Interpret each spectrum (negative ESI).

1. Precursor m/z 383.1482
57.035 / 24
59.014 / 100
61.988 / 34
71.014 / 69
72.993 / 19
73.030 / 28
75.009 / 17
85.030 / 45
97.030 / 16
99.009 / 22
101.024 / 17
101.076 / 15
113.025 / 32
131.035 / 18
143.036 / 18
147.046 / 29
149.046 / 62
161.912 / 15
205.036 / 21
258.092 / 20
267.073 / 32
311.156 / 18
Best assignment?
Low-mass fragments fit 149.046 C5H9O5-, 131.035 C5H7O4-, 113.025 C5H5O3-, 101.024 C4H5O3-, 99.009 C4H3O3-, 97.030 C5H5O2-, 85.030 C4H5O2-, 75.009 C2H3O3-, 73.030 C3H5O2-, 72.993 C2HO3-, 71.014 C3H3O2-, 59.014 C2H3O2-, 57.035 C3H5O-. Often a marker: 113.025 (hexuronic acid or hexose fragment); isomers are possible. Energy setting: 27.5.

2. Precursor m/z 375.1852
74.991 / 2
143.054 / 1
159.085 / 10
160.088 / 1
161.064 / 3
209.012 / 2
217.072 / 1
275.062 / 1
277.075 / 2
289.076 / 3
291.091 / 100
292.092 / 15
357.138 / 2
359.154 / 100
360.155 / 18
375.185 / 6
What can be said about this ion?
Formula candidates: C18H31O6S- (74% of fragment height). Energy setting: 27.5.

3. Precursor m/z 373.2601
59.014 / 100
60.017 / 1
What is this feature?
The ion is C20H37O6-. Confidence 0.91. Energy setting: 27.5.
Fragment ions: 59.014 C2H3O2-
Chance of each structure for C19H36O4 [M+HCOO]-: 0.28 Avocadene 1-acetate, C=CCCCCCCCCCCCC(O)CC(O)COC(C)=O; 0.03 1,2-dihydroxyheptadec-16-en-4-yl acetate, C=CCCCCCCCCCCCC(CC(O)CO)OC(C)=O; 0.69 other

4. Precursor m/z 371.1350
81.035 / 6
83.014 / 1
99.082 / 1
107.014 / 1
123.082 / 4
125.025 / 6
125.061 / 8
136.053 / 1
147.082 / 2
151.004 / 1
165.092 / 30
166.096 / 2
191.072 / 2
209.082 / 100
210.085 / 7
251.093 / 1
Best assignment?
Tentatively 1-[(3-methylbutanoyl)phloroglucinyl]-glucopyranoside, CC(C)CC(=O)c1c(O)cc(O)cc1OC1OC(CO)C(O)C(O)C1O or a related isomer (C17H24O9, [M-H]-). Class: Organooxygen compounds. Confidence 0.51. Energy setting: 27.5.
Fragment ions: 81.035 C5H5O-; 123.082 C8H11O-; 125.025 C6H5O3-; 125.061 C7H9O2-; 165.092 C10H13O2-; 209.082 C11H13O4-
Chance of each structure for C17H24O9 [M-H]-: 0.06 1-[(pentanoyl)-phloroglucinyl]-glucopyranoside, CCCCC(=O)c1c(O)cc(O)cc1OC1OC(CO)C(O)C(O)C1O; 0.04 1-[(3-methylbutanoyl)phloroglucinyl]-glucopyranoside, CC(C)CC(=O)c1c(O)cc(O)cc1OC1OC(CO)C(O)C(O)C1O; 0.90 other

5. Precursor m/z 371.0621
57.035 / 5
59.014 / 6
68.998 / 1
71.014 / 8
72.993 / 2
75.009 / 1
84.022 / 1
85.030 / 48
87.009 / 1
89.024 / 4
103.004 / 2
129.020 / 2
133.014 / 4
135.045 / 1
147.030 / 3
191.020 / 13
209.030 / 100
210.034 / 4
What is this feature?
Tentatively 2-O-caffeoylglucaric acid, O=C(C=Cc1ccc(O)c(O)c1)OC(C(=O)O)C(O)C(O)C(O)C(=O)O (C15H16O11, [M-H]-). Class: Organooxygen compounds. Confidence 0.66. Energy setting: 27.5.
Fragment ions: 57.035 C3H5O-; 59.014 C2H3O2-; 71.014 C3H3O2-; 85.030 C4H5O2-; 133.014 C4H5O5-; 191.020 C6H7O7-; 209.030 C6H9O8-
Chance of each structure for C15H16O11 [M-H]-: 0.66 2-O-caffeoylglucaric acid, O=C(C=Cc1ccc(O)c(O)c1)OC(C(=O)O)C(O)C(O)C(O)C(=O)O; 0.07 O=C(C=Cc1ccc(O)c(O)c1)OC(=O)C(O)C(O)C(O)C(O)C(=O)O; 0.27 other

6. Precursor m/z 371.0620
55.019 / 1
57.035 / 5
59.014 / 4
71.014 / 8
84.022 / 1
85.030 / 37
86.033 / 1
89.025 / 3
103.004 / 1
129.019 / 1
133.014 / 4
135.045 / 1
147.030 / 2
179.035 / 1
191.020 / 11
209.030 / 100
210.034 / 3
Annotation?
Tentatively 2-O-caffeoylglucaric acid, O=C(C=Cc1ccc(O)c(O)c1)OC(C(=O)O)C(O)C(O)C(O)C(=O)O (C15H16O11, [M-H]-). Class: Organooxygen compounds. Confidence 0.66. Energy setting: 27.5.
Fragment ions: 57.035 C3H5O-; 59.014 C2H3O2-; 71.014 C3H3O2-; 85.030 C4H5O2-; 191.020 C6H7O7-; 209.030 C6H9O8-
Chance of each structure for C15H16O11 [M-H]-: 0.66 2-O-caffeoylglucaric acid, O=C(C=Cc1ccc(O)c(O)c1)OC(C(=O)O)C(O)C(O)C(O)C(=O)O; 0.07 O=C(C=Cc1ccc(O)c(O)c1)OC(=O)C(O)C(O)C(O)C(O)C(=O)O; 0.27 other

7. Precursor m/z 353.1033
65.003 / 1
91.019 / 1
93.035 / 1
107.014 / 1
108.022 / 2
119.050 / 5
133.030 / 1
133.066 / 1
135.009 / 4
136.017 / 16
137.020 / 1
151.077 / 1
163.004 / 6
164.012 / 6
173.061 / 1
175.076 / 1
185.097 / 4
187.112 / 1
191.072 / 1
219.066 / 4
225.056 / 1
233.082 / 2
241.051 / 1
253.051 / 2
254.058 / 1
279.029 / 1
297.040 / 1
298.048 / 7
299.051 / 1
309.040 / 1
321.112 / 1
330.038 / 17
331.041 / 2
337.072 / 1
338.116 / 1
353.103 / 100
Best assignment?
The ion is C20H17O6-. Class: Flavonoids. Confidence 1.00. Energy setting: 27.5.
Fragment ions: 93.035 C6H5O-; 108.022 C6H4O2-•; 119.050 C8H7O-; 133.030 C8H5O2-; 133.066 C9H9O-; 136.017 C7H4O3-•; 151.077 C9H11O2-; 175.076 C11H11O2-; 185.097 C13H13O-; 191.072 C11H11O3-; 219.066 C12H11O4-; 225.056 C14H9O3-; 233.082 C13H13O4-; 241.051 C14H9O4-; 253.051 C15H9O4-; 297.040 C16H9O6-; 298.048 C16H10O6-•; 309.040 C17H9O6-; 337.072 C19H13O6-; 353.103 C20H17O6- (precursor)

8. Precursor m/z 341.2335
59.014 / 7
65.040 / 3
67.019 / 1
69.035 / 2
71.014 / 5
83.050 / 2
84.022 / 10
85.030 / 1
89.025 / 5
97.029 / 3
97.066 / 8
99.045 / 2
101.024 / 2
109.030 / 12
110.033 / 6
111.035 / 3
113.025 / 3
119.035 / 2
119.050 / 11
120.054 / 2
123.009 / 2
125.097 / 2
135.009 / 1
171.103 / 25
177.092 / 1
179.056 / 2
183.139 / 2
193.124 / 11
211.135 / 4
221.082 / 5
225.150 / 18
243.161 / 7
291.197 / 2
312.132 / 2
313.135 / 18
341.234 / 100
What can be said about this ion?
A weak lead: FA 18:2;O3 methyl ester, C19H34O5, [M-H]-. Confidence 0.56. Energy setting: 27.5.
Fragment ions: 59.014 C2H3O2-; 65.040 C5H5-; 67.019 C4H3O-; 69.035 C4H5O-; 71.014 C3H3O2-; 83.050 C5H7O-; 85.030 C4H5O2-; 89.025 C3H5O3-; 97.029 C5H5O2-; 97.066 C6H9O-; 99.045 C5H7O2-; 101.024 C4H5O3-; 109.030 C6H5O2-; 113.025 C5H5O3-; 119.035 C4H7O4-; 119.050 C8H7O-; 125.097 C8H13O-; 171.103 C9H15O3-; 177.092 C11H13O2-; 183.139 C11H19O2-; 193.124 C12H17O2-; 211.135 C12H19O3-; 225.150 C13H21O3-; 243.161 C13H23O4-; 291.197 C18H27O3-; 341.234 C19H33O5- (precursor)

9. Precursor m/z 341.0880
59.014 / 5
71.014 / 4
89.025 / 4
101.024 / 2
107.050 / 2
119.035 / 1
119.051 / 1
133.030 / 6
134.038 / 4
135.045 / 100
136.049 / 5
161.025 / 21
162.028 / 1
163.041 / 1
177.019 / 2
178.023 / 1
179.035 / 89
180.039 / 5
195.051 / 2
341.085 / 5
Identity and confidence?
Likely Caffeic acid 3-glucoside, O=C(O)C=Cc1ccc(O)c(OC2OC(CO)C(O)C(O)C2O)c1 or a close isomer (C15H18O9, [M-H]-). Class: Organooxygen compounds. Confidence 0.86. Energy setting: 27.5.
Fragment ions: 59.014 C2H3O2-; 133.030 C8H5O2-; 135.045 C8H7O2-; 161.025 C9H5O3-; 179.035 C9H7O4-; 341.085 C15H17O9- (precursor)
Chance of each structure for C15H18O9 [M-H]-: 0.10 Glucocaffeic acid, O=C(O)C=Cc1ccc(OC2OC(CO)C(O)C(O)C2O)c(O)c1; 0.10 Caffeic acid hexoside, O=C(C=Cc1ccc(O)c(O)c1)OC1OC(CO)C(O)C(O)C1O; 0.06 Caffeic acid 3-glucoside, O=C(O)C=Cc1ccc(O)c(OC2OC(CO)C(O)C(O)C2O)c1; 0.74 other

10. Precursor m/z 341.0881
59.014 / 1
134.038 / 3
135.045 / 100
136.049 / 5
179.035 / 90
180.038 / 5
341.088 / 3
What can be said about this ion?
Likely Caffeic acid 3-glucoside, O=C(O)C=Cc1ccc(O)c(OC2OC(CO)C(O)C(O)C2O)c1 or a close isomer (C15H18O9, [M-H]-). Class: Organooxygen compounds. Confidence 0.87. Energy setting: 27.5.
Fragment ions: 135.045 C8H7O2-; 179.035 C9H7O4-; 341.088 C15H17O9- (precursor)
Chance of each structure for C15H18O9 [M-H]-: 0.10 Glucocaffeic acid, O=C(O)C=Cc1ccc(OC2OC(CO)C(O)C(O)C2O)c(O)c1; 0.10 Caffeic acid hexoside, O=C(C=Cc1ccc(O)c(O)c1)OC1OC(CO)C(O)C(O)C1O; 0.06 Caffeic acid 3-glucoside, O=C(O)C=Cc1ccc(O)c(OC2OC(CO)C(O)C(O)C2O)c1; 0.74 other

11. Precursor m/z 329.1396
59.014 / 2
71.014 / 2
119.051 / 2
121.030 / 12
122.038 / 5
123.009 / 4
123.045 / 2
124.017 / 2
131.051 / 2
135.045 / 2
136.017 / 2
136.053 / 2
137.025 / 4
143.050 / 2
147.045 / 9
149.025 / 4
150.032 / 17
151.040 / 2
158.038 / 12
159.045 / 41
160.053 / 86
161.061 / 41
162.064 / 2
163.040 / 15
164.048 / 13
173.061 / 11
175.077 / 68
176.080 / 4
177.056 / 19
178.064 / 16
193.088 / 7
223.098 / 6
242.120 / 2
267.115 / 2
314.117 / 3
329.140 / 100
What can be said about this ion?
Tentatively Imperanene, COc1cc(C=CC(CO)Cc2ccc(O)c(OC)c2)ccc1O or a related isomer (C19H22O5, [M-H]-). Confidence 0.51. Energy setting: 27.5.
Fragment ions: 121.030 C7H5O2-; 137.025 C7H5O3-; 147.045 C9H7O2-; 149.025 C8H5O3-; 150.032 C8H6O3-•; 158.038 C10H6O2-•; 159.045 C10H7O2-; 160.053 C10H8O2-•; 161.061 C10H9O2-; 163.040 C9H7O3-; 164.048 C9H8O3-•; 173.061 C11H9O2-; 175.077 C11H11O2-; 177.056 C10H9O3-; 178.064 C10H10O3-•; 193.088 C11H13O3-; 223.098 C12H15O4-; 329.140 C19H21O5- (precursor)
Chance of each structure for C19H22O5 [M-H]-: 0.35 Imperanene, COc1cc(C=CC(CO)Cc2ccc(O)c(OC)c2)ccc1O; 0.65 other

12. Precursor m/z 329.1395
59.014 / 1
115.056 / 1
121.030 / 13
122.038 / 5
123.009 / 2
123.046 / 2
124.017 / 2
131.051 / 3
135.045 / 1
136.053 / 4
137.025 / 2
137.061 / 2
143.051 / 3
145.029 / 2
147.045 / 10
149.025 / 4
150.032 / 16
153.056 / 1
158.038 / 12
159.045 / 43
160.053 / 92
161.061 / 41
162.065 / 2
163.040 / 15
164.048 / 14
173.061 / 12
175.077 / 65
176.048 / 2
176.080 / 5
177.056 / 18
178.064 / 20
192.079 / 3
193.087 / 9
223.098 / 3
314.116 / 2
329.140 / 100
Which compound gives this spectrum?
Tentatively Imperanene, COc1cc(C=CC(CO)Cc2ccc(O)c(OC)c2)ccc1O or a related isomer (C19H22O5, [M-H]-). Confidence 0.51. Energy setting: 27.5.
Fragment ions: 121.030 C7H5O2-; 147.045 C9H7O2-; 149.025 C8H5O3-; 150.032 C8H6O3-•; 158.038 C10H6O2-•; 159.045 C10H7O2-; 160.053 C10H8O2-•; 161.061 C10H9O2-; 163.040 C9H7O3-; 164.048 C9H8O3-•; 173.061 C11H9O2-; 175.077 C11H11O2-; 177.056 C10H9O3-; 178.064 C10H10O3-•; 193.087 C11H13O3-; 329.140 C19H21O5- (precursor)
Chance of each structure for C19H22O5 [M-H]-: 0.35 Imperanene, COc1cc(C=CC(CO)Cc2ccc(O)c(OC)c2)ccc1O; 0.65 other

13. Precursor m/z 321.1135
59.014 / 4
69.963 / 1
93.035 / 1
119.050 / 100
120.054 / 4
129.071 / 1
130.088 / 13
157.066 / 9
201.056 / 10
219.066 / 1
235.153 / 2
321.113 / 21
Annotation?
Tentatively Isobavachromene, CC1(C)C=Cc2c(ccc(C(=O)C=Cc3ccc(O)cc3)c2O)O1 or a related isomer (C20H18O4, [M-H]-). Confidence 0.65. Energy setting: 27.5.
Fragment ions: 119.050 C8H7O-; 157.066 C11H9O-; 201.056 C12H9O3-; 321.113 C20H17O4- (precursor)
Chance of each structure for C20H18O4 [M-H]-: 0.14 Isobavachromene, CC1(C)C=Cc2c(ccc(C(=O)C=Cc3ccc(O)cc3)c2O)O1; 0.06 CC1(C)C=Cc2cc(C(=O)C=Cc3ccc(O)cc3)c(O)cc2O1; 0.80 other

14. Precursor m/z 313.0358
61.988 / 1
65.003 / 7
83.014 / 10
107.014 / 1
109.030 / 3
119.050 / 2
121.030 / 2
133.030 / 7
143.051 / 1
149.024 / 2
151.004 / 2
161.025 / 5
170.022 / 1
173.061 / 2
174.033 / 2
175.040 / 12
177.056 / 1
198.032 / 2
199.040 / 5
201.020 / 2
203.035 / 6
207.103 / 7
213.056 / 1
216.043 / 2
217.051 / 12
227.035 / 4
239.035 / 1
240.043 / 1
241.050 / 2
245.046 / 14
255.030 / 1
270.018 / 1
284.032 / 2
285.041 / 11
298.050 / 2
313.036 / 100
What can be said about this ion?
Tentatively O=c1c(-c2cc3c(cc2O)OCO3)coc2cc(O)cc(O)c12 or a related isomer (C16H10O7, [M-H]-). Confidence 0.51. Energy setting: 27.5.
Fragment ions: 65.003 C4HO-; 83.014 C4H3O2-; 133.030 C8H5O2-; 149.024 C8H5O3-; 161.025 C9H5O3-; 174.033 C10H6O3-•; 199.040 C12H7O3-; 213.056 C13H9O3-; 227.035 C13H7O4-; 285.041 C15H9O6-; 313.036 C16H9O7- (precursor)
Chance of each structure for C16H10O7 [M-H]-: 0.26 O=c1c(-c2cc3c(cc2O)OCO3)coc2cc(O)cc(O)c12; 0.74 other

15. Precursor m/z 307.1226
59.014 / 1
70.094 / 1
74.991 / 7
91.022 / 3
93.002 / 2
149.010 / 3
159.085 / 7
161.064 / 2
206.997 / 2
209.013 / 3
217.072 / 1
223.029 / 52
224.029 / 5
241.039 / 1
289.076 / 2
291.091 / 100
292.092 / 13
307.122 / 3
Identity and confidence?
Formula candidates: C13H23O6S- (78% of fragment height); C16H20ClN2O2- (49% of fragment height). Top candidate: [M-H]- of C13H24O6S. Under C13H23O6S-: fragment formulas: 291.091 C12H19O6S-, 223.029 C7H11O6S-, 159.085 C8H15OS-, 74.991 C2H3OS-. Energy setting: 27.5.

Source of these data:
Source given for the study: Rhynchosia volubilis
MS platform: Q Exactive
Title: Reference metabolome of Rhynchosia volubilis, several tissues, redundant spectra removed
